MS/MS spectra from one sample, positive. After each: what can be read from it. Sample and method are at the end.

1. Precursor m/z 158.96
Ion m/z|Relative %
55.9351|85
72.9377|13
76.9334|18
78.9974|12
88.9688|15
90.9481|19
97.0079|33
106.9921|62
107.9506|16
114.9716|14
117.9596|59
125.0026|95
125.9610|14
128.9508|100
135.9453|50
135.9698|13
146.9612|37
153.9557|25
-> Likely inorganic or metal-containing ion. Elutes at 263 s.

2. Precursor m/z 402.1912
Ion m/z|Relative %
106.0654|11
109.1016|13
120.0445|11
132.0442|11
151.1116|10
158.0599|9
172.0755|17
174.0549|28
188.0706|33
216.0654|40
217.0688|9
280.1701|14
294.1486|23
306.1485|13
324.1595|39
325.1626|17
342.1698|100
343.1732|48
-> Small ions: 109.1016 C8H13+, 106.0654 C7H8N+. Elutes at 264 s.

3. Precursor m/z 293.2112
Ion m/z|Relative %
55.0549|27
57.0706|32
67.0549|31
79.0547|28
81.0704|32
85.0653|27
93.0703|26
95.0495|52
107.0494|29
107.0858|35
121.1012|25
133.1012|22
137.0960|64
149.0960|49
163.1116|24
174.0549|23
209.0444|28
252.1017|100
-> Small ions: 133.1012 C10H13+, 107.0858 C8H11+, 107.0494 C7H7O+, 95.0495 C6H7O+, 93.0703 C7H9+, 85.0653 C5H9O+, 81.0704 C6H9+, 79.0547 C6H7+, 67.0549 C5H7+, 57.0706 C4H9+, 55.0549 C4H7+. Elutes at 265 s.

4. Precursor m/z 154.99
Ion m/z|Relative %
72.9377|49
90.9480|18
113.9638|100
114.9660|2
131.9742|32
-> Likely inorganic or metal-containing ion. Elutes at 265 s.

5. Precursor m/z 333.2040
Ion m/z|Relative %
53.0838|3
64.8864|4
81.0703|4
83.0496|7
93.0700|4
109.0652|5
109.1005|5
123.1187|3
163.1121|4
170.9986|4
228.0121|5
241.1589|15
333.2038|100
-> Small ions: 163.1121 C11H15O+, 109.0652 C7H9O+, 93.0700 C7H9+, 83.0496 C5H7O+, 81.0703 C6H9+. Elutes at 265 s.

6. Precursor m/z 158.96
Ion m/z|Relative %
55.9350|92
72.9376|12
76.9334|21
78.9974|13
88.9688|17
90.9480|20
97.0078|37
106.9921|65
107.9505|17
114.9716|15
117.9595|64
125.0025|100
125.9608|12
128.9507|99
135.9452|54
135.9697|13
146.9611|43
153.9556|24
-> Likely inorganic or metal-containing ion. Elutes at 267 s.

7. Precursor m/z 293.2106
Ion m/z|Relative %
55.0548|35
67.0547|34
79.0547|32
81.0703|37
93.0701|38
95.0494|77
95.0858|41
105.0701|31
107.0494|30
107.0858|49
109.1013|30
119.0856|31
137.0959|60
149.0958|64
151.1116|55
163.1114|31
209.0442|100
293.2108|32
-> Small ions: 119.0856 C9H11+, 109.1013 C8H13+, 107.0858 C8H11+, 107.0494 C7H7O+, 105.0701 C8H9+, 95.0858 C7H11+, 95.0494 C6H7O+, 93.0701 C7H9+, 81.0703 C6H9+, 79.0547 C6H7+, 67.0547 C5H7+, 55.0548 C4H7+. Elutes at 268 s.

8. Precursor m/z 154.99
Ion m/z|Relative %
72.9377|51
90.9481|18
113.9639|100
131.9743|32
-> Likely inorganic or metal-containing ion. Elutes at 269 s.

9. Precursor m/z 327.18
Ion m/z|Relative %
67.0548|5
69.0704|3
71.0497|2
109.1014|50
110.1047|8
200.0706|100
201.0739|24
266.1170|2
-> Small ions: 109.1014 C8H13+, 67.0548 C5H7+. Elutes at 269 s.

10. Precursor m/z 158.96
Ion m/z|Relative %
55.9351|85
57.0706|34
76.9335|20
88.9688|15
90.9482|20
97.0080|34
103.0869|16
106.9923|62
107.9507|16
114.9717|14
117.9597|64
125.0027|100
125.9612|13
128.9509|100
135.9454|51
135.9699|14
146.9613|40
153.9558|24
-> Likely inorganic or metal-containing ion. Elutes at 271 s.

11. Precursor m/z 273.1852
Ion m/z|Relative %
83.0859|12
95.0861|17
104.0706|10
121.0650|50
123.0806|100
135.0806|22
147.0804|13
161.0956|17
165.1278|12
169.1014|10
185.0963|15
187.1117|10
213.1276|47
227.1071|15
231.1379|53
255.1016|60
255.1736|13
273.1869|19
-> Small ions: 169.1014 C13H13+, 165.1278 C11H17O+, 121.0650 C8H9O+, 95.0861 C7H11+, 83.0859 C6H11+. Elutes at 271 s.

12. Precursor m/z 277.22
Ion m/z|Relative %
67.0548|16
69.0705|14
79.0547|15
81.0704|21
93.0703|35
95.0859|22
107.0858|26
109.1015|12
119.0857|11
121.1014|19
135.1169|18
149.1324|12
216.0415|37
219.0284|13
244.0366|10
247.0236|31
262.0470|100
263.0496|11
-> Small ions: 69.0705 C5H9+, 67.0548 C5H7+. Elutes at 271 s.

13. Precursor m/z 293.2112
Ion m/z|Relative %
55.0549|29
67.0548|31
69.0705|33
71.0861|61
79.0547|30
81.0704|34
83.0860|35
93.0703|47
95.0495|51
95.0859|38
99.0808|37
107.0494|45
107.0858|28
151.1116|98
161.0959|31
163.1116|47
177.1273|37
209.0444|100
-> Small ions: 107.0858 C8H11+, 107.0494 C7H7O+, 99.0808 C6H11O+, 95.0859 C7H11+, 95.0495 C6H7O+, 93.0703 C7H9+, 83.0860 C6H11+, 81.0704 C6H9+, 79.0547 C6H7+, 71.0861 C5H11+, 69.0705 C5H9+, 67.0548 C5H7+, 55.0549 C4H7+. Elutes at 272 s.

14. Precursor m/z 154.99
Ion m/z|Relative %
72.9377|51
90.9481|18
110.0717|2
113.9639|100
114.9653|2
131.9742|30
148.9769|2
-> Likely inorganic or metal-containing ion. Elutes at 272 s.

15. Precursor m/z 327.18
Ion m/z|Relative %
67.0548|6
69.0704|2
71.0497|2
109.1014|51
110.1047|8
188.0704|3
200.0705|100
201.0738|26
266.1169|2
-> Small ions: 109.1014 C8H13+, 67.0548 C5H7+. Elutes at 273 s.

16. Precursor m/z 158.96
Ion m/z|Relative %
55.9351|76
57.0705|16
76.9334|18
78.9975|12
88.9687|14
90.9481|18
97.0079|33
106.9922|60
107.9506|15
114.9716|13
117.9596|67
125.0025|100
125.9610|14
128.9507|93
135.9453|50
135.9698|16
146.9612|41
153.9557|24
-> Likely calcium adduct ion: CaC4H2NO2Na+. Elutes at 274 s.

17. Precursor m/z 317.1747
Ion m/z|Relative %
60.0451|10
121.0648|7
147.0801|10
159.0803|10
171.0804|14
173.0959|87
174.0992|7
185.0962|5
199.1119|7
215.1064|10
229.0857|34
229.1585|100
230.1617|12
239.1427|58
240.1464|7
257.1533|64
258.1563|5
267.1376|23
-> Small ions: 60.0451 C2H6NO+. Elutes at 275 s.

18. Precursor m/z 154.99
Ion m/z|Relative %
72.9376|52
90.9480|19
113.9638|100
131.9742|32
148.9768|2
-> Likely inorganic or metal-containing ion. Elutes at 276 s.

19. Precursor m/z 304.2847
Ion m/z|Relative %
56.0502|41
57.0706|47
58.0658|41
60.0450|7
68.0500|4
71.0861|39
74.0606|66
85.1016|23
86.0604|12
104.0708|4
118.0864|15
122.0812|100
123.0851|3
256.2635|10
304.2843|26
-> Small ions: 122.0812 C4H12NO3+, 118.0864 C5H12NO2+, 86.0604 C4H8NO+, 85.1016 C6H13+, 74.0606 C3H8NO+, 71.0861 C5H11+, 60.0450 C2H6NO+, 58.0658 C3H8N+, 57.0706 C4H9+, 56.0502 C3H6N+. Elutes at 277 s.

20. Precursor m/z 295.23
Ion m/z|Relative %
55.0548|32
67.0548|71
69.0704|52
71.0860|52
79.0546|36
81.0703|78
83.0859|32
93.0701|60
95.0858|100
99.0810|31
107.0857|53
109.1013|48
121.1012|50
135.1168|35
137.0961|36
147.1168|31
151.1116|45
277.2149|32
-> Small ions: 95.0858 C7H11+, 93.0701 C7H9+, 83.0859 C6H11+, 81.0703 C6H9+, 79.0546 C6H7+, 71.0860 C5H11+, 69.0704 C5H9+, 67.0548 C5H7+, 55.0548 C4H7+. Elutes at 277 s.

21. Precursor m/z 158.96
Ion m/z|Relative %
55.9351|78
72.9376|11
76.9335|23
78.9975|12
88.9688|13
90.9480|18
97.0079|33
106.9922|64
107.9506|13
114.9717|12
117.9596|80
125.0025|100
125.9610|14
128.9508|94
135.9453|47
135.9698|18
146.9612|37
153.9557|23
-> Likely calcium adduct ion: CaC4H2NO2Na+. Elutes at 278 s.

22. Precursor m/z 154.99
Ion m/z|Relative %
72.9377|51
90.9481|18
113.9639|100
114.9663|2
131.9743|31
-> Likely inorganic or metal-containing ion. Elutes at 280 s.

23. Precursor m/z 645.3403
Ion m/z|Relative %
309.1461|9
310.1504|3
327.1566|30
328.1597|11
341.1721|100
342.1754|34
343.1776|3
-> No confident match or formula. Elutes at 280 s.

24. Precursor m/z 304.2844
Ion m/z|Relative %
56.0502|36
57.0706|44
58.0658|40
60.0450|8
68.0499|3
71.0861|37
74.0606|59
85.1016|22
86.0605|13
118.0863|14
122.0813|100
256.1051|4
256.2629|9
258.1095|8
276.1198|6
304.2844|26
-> Small ions: 122.0813 C4H12NO3+, 118.0863 C5H12NO2+, 86.0605 C4H8NO+, 85.1016 C6H13+, 74.0606 C3H8NO+, 71.0861 C5H11+, 60.0450 C2H6NO+, 58.0658 C3H8N+, 57.0706 C4H9+, 56.0502 C3H6N+. Elutes at 280 s.

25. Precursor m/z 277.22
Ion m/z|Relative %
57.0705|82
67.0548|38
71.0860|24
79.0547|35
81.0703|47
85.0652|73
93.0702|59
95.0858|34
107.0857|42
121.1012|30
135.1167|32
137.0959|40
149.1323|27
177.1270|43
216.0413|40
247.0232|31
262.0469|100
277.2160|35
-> Small ions: 71.0860 C5H11+, 67.0548 C5H7+, 57.0705 C4H9+. Elutes at 282 s.

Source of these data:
Sample origin: Euphorbiaceae
Acquired on: Q-Exactive Plus
Preparation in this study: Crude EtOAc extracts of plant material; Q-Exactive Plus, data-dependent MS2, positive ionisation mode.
Setting: New Caledonia
Extract: ethyl acetate
Material: plant crude extract
Method: Q-Exactive Plus, ddMS2, positive mode
Study: New Caledonian Euphorbiaceae part1
Accession: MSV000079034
